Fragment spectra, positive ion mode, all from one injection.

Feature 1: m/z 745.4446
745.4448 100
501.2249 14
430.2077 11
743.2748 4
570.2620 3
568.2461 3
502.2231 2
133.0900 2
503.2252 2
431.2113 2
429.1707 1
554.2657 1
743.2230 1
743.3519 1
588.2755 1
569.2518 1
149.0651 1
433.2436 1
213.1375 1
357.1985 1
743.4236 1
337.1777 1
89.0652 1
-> Best ion formula, uncertain: C38H65O14+. This ion alone may not settle the call. Estimated probability 0.57. Observed at 3.6 min.
Annotated peaks: m/z 433.2436 C21H37O9+; m/z 501.2249 C20H37O14+; m/z 745.4448 C38H65O14+ precursor

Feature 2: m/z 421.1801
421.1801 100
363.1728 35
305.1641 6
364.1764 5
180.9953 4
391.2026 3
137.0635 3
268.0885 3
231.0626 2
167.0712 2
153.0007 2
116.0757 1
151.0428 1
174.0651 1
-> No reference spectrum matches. Ranked ion formulas (unconfirmed): C21H29N2O5S+, score 0.12. Observed at 2.9 min.

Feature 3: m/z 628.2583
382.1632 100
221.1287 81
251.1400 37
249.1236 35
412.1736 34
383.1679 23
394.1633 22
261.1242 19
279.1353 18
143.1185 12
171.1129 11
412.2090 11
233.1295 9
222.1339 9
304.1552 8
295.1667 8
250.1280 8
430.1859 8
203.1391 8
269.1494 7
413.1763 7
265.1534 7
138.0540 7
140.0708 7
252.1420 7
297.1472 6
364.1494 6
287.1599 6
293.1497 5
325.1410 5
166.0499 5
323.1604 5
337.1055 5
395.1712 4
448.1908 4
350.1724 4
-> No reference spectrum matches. Ranked ion formulas (unconfirmed): C24H42N3O16+, score 0.12. Observed at 0.5 min.

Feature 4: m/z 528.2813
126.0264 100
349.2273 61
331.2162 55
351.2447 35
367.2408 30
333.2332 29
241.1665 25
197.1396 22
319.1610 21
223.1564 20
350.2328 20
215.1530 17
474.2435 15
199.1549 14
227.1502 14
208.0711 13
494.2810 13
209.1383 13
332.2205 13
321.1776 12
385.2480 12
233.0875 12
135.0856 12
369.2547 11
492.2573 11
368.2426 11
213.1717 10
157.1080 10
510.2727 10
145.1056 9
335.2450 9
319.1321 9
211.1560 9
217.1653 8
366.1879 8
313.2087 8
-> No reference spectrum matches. No confident formula. Observed at 3.7 min.

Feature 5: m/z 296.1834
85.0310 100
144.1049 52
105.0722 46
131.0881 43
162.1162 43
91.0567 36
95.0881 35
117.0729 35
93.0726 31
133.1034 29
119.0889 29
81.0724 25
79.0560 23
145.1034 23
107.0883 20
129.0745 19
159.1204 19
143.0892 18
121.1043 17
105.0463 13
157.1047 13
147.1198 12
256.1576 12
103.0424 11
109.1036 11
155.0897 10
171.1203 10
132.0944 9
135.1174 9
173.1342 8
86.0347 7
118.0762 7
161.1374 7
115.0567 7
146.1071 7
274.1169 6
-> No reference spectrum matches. No confident formula. By mass alone: 109.1036 C8H13+, 95.0881 C7H11+, 79.0560 C6H7+. Observed at 5.4 min.

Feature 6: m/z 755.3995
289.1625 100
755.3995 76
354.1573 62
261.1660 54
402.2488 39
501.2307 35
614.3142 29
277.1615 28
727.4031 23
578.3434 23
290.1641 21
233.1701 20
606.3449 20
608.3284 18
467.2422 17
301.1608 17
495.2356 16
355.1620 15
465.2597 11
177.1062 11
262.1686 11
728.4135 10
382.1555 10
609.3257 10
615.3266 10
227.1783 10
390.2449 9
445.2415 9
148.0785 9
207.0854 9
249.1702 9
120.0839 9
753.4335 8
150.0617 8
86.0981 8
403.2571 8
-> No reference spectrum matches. Ranked ion formulas (unconfirmed): C35H64O15P+, score 0.13. Precursor loses CO to 727.4031. By mass alone: 86.0981 C5H12N+. Observed at 5.2 min.

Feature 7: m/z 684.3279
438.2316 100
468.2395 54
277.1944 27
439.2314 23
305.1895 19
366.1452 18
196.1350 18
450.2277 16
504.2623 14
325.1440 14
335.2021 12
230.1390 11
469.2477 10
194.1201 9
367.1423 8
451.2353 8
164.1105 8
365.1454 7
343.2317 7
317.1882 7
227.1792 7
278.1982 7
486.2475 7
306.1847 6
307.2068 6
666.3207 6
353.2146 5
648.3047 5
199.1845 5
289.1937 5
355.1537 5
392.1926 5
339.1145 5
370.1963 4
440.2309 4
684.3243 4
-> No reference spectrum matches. Ranked ion formulas (unconfirmed): C33H50NO14+, score 0.49; C44H46NO6+, score 0.27; C39H46N3O8+, score 0.15. Precursor loses C6H12O6 to 504.2623. Observed at 1.4 min.

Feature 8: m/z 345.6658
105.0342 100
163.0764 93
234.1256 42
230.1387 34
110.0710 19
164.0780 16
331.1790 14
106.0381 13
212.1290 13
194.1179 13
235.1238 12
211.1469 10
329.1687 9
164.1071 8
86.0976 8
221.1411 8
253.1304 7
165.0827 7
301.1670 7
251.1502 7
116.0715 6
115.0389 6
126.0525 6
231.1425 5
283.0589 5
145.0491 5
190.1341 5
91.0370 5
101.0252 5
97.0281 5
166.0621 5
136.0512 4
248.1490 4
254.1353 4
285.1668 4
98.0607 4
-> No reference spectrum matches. No confident formula. By mass alone: 116.0715 C5H10NO2+, 86.0976 C5H12N+. Observed at 0.5 min.

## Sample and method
Organism or sample type: Homo sapiens
Acquired on: maXis
Study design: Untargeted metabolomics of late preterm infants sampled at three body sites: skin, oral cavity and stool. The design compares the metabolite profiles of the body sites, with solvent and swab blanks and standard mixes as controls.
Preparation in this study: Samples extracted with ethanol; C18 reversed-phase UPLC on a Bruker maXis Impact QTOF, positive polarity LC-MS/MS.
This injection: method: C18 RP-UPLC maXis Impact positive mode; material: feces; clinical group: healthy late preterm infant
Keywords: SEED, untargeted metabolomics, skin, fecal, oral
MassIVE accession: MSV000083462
